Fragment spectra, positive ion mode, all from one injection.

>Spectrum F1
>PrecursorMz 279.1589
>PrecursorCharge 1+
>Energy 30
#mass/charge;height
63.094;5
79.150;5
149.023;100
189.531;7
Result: The ion is C16H23O4+. Class: Benzene and substituted derivatives. This scan alone may not settle the call. Eluted at 24.3 min.
Peak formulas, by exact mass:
- 149.023 = C8H5O3+
Possible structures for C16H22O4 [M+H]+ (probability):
- Diisobutyl phthalate, CC(C)COC(=O)c1ccccc1C(=O)OCC(C)C: 0.23
- Octyl hydrogen phthalate, CCCCCCCCOC(=O)c1ccccc1C(=O)O: 0.05
- Dibutyl phthalate, CCCCOC(=O)c1ccccc1C(=O)OCCCC: 0.04
- not listed: 0.68

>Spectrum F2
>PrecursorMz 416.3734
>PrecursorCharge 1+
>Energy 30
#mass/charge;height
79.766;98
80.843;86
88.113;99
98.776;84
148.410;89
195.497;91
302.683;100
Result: The ion is C24H50NO4+. This scan alone may not settle the call. Some main peaks are unassigned, so the spectrum may be mixed. The spectrum may be mixed. Eluted at 24.3 min.

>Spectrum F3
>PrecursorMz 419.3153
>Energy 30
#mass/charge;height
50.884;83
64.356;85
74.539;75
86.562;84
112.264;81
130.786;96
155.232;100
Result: The ion is C26H43O4+. This scan alone may not settle the call. Some main peaks are unassigned, so the spectrum may be mixed. Eluted at 24.3 min.

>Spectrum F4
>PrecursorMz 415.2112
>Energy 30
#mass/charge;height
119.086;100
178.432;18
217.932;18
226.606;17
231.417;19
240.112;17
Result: Best ion formula, uncertain: C24H31O6+. This scan alone may not settle the call. Eluted at 24.3 min.
Peak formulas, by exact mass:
- 119.086 = C9H11+
Possible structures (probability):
- Schizandrin, COc1cc2c(c(OC)c1OC)-c1c(cc(OC)c(OC)c1OC)CC(C)(O)C(C)C2 as [M+H-H2O]+: 0.21
- Dimethyldibenzylidene sorbitol, Cc1ccc(C2OC3COC(c4ccc(C)c(C)c4)OC3C(C(O)CO)O2)cc1C as [M+H]+: 0.05
- not listed: 0.74

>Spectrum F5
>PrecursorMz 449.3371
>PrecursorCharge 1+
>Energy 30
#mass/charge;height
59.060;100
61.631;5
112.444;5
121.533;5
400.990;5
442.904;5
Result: Best ion formula, uncertain: C26H45N2O4+. Eluted at 24.3 min.
Peak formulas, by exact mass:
- 59.060 = C2H7N2+

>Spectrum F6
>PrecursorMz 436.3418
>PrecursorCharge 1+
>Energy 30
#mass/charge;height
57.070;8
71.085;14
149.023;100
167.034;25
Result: Likely formula C26H42O4 ([M+NH4]+, ion C26H46NO4+). Class: Benzene and substituted derivatives. Eluted at 24.3 min.
Peak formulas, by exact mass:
- 57.070 = C4H9+
- 71.085 = C5H11+
- 149.023 = C8H5O3+
- 167.034 = C8H7O4+
Possible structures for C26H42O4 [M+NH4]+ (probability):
- Dinonyl phthalate, CCCCCCCCCOC(=O)c1ccccc1C(=O)OCCCCCCCCC: 0.11
- Octyl decyl phthalate, CCCCCCCCCCOC(=O)c1ccccc1C(=O)OCCCCCCCC: 0.05
- 1-O-heptyl 2-O-undecyl benzene-1,2-dicarboxylate, CCCCCCCCCCCOC(=O)c1ccccc1C(=O)OCCCCCCC: 0.04
- bis(2-ethylheptyl) benzene-1,2-dicarboxylate, CCCCCC(CC)COC(=O)c1ccccc1C(=O)OCC(CC)CCCCC: 0.03
- not listed: 0.77

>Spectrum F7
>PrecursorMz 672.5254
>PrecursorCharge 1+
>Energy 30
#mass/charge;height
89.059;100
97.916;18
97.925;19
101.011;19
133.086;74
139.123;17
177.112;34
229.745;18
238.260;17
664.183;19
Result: Best ion formula, uncertain: C34H74NO11+. Eluted at 24.3 min.
Peak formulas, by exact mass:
- 89.059 = C4H9O2+
- 133.086 = C6H13O3+
- 177.112 = C8H17O4+
Possible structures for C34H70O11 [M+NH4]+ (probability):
- CCCCCCCCCCCCCCOCCOCCOCCOCCOCCOCCOCCOCCOCCOCCO: 0.10
- CCCCCCCCOCCOCCOCCOCCOCCOCCOCCOCCOCCOCCOCCCCCC: 0.05
- CCCCCCCOCCOCCOCCOCCOCCOCCOCCOCCOCCOCCOCCCCCCC: 0.04
- not listed: 0.81

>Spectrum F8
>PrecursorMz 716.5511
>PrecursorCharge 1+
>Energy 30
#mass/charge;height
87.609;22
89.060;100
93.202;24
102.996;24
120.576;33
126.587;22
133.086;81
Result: Likely formula C36H74O12 ([M+NH4]+, ion C36H78NO12+). Eluted at 24.3 min.
Peak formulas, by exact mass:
- 89.060 = C4H9O2+
- 133.086 = C6H13O3+

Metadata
MS platform: Thermo Orbitrap ID-X Tribrid
Sample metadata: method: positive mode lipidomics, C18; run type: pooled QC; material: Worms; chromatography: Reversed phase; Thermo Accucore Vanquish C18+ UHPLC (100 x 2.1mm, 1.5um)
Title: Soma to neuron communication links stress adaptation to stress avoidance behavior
